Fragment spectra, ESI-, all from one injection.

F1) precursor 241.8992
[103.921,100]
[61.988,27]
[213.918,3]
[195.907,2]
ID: Reads as inorganic or metal-containing ion. (p = 0.80). Retention 1389 s. Energy setting: 53.

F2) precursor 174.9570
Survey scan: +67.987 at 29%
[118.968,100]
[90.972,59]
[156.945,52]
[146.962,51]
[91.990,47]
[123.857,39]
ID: Reads as inorganic or metal-containing ion. (p = 0.80). Retention 1389 s. Energy setting: 53.

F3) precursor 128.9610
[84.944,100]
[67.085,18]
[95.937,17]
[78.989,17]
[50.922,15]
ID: Reads as inorganic or metal-containing ion. (p = 0.65) The spectrum may be mixed. Retention 1393 s. Energy setting: 53.

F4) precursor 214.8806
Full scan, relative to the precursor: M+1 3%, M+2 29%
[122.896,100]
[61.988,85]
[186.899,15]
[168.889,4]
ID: Reads as inorganic or metal-containing ion. (p = 0.80). Retention 1395 s. Energy setting: 53.

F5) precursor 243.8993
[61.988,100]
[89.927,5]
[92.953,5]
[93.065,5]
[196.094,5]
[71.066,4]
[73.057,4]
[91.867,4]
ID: Reads as inorganic or metal-containing ion. A better scan would help confirm this. (p = 0.78). Retention 1396 s. Energy setting: 53.

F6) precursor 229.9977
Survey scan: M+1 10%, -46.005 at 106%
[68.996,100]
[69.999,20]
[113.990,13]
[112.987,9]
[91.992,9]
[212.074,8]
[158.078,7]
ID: Tentative composition C4H3F6O4-. What was isolated is the M+1 isotope of that ion. (p = 0.73). Retention 1399 s. Energy setting: 53.

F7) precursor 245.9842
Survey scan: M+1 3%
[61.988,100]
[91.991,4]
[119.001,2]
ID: Tentative formulas, best first: C4H9NO7PS- (score 0.27, explains 75%). Retention 1402 s. Energy setting: 53.

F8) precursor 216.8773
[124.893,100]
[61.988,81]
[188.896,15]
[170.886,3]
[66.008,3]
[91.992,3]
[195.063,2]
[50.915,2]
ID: Reads as inorganic or metal-containing ion. (p = 0.80). Retention 1402 s. Energy setting: 53.

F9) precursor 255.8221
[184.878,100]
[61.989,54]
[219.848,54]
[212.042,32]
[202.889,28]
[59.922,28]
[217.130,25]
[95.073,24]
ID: Reads as inorganic or metal-containing ion. (p = 0.80). Retention 1406 s. Energy setting: 53.

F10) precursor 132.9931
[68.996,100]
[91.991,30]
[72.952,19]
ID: Tentative composition C7HO3-. The spectrum may be mixed. Retention 1406 s. Energy setting: 53.

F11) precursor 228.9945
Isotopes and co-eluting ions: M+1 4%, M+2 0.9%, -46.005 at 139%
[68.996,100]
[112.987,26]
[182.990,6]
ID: Tentative composition C4H3F6O4-. (p = 0.84). Retention 1408 s. Energy setting: 53.
Annotated peaks: m/z 68.996 CF3- | m/z 182.990 C3HF6O2- (loss of CH2O2)

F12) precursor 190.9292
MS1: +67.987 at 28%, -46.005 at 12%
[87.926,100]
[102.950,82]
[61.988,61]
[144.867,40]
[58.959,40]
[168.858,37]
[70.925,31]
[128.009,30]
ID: Reads as inorganic or metal-containing ion. (p = 0.80). Retention 1409 s. Energy setting: 53.

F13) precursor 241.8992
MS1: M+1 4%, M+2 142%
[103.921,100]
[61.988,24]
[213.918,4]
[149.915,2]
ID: Reads as inorganic or metal-containing ion. (p = 0.80). Retention 1411 s. Energy setting: 53.

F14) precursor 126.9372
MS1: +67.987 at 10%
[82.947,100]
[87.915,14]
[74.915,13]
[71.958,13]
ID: Reads as inorganic or metal-containing ion. (p = 0.65). Retention 1415 s. Energy setting: 53.

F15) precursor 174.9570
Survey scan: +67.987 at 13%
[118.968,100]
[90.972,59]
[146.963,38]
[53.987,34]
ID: Reads as inorganic or metal-containing ion. (p = 0.65). Retention 1415 s. Energy setting: 53.

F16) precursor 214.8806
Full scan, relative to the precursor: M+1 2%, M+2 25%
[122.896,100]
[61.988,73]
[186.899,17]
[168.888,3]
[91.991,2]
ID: Reads as inorganic or metal-containing ion. (p = 0.80). Retention 1421 s. Energy setting: 53.

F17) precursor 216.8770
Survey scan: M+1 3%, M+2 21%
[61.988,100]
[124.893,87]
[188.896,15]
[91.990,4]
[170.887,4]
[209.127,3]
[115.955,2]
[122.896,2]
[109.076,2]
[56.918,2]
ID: Reads as inorganic or metal-containing ion. (p = 0.80). Retention 1427 s. Energy setting: 53.

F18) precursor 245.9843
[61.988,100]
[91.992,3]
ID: Tentative formulas, best first: C4H9NO7PS- (score 0.18, explains 62%). The spectrum may be mixed. Retention 1428 s. Energy setting: 53.

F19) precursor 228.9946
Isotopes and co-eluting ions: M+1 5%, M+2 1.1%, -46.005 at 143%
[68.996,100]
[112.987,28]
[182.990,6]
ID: Tentative composition C4H3F6O4-. (p = 0.84). Retention 1431 s. Energy setting: 53.
Annotated peaks: m/z 68.996 CF3- | m/z 182.990 C3HF6O2- (loss of CH2O2)

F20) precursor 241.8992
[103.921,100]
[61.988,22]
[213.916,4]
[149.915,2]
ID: Reads as inorganic or metal-containing ion. (p = 0.80). Retention 1434 s. Energy setting: 53.

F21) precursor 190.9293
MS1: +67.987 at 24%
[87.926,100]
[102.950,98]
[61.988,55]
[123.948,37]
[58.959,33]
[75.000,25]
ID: Reads as inorganic or metal-containing ion. (p = 0.80). Retention 1434 s. Energy setting: 53.

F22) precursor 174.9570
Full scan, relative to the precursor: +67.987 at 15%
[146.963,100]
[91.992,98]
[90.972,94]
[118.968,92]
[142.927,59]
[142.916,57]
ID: Reads as inorganic or metal-containing ion. A better scan would help confirm this. (p = 0.78). Retention 1441 s. Energy setting: 53.

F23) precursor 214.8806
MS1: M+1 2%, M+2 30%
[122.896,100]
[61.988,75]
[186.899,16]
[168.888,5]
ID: Reads as inorganic or metal-containing ion. (p = 0.80). Retention 1444 s. Energy setting: 53.

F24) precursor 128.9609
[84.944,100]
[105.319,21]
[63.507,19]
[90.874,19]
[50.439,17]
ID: Reads as inorganic or metal-containing ion. A better scan would help confirm this. (p = 0.78) The spectrum may be mixed. Retention 1444 s. Energy setting: 53.

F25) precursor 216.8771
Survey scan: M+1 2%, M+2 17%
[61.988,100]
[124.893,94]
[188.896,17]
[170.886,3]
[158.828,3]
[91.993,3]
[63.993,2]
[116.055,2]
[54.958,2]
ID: Reads as inorganic or metal-containing ion. (p = 0.80). Retention 1450 s. Energy setting: 53.

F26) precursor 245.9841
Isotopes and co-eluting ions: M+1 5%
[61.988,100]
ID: Tentative formulas, best first: C4H9NO7PS- (score 0.19, explains 62%). Retention 1450 s. Energy setting: 53.

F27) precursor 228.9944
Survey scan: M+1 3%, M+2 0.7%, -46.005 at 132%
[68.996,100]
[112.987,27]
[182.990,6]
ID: Tentative composition C4H3F6O4-. (p = 0.84). Retention 1453 s. Energy setting: 53.
Annotated peaks: m/z 68.996 CF3- | m/z 182.990 C3HF6O2- (loss of CH2O2)

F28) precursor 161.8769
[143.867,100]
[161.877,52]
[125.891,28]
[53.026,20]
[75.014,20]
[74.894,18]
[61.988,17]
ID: Reads as inorganic or metal-containing ion. (p = 0.65). Retention 1454 s. Energy setting: 53.

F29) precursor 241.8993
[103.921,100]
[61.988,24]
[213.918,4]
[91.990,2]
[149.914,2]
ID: Reads as inorganic or metal-containing ion. (p = 0.80). Retention 1456 s. Energy setting: 53.

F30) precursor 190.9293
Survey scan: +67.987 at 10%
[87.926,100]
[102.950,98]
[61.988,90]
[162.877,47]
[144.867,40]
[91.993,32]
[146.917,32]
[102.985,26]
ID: Reads as inorganic or metal-containing ion. (p = 0.80). Retention 1460 s. Energy setting: 53.

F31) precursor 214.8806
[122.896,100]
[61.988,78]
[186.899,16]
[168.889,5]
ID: Reads as inorganic or metal-containing ion. (p = 0.80). Retention 1466 s. Energy setting: 53.

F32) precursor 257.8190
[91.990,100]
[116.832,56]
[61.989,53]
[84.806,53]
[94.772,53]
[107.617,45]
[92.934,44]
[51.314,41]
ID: Reads as inorganic or metal-containing ion. A better scan would help confirm this. (p = 0.78). Retention 1467 s. Energy setting: 53.

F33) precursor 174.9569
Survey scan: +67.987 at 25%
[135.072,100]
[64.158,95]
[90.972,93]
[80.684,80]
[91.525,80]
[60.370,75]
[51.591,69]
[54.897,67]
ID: Reads as inorganic or metal-containing ion. A better scan would help confirm this. (p = 0.78). Retention 1467 s. Energy setting: 53.

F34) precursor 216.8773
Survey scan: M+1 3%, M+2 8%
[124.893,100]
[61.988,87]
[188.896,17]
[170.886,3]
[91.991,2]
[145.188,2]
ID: Reads as inorganic or metal-containing ion. (p = 0.80). Retention 1473 s. Energy setting: 53.

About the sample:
MS platform: Thermo Q Exactive Orbitrap
Sample metadata: run type: blank
Dataset: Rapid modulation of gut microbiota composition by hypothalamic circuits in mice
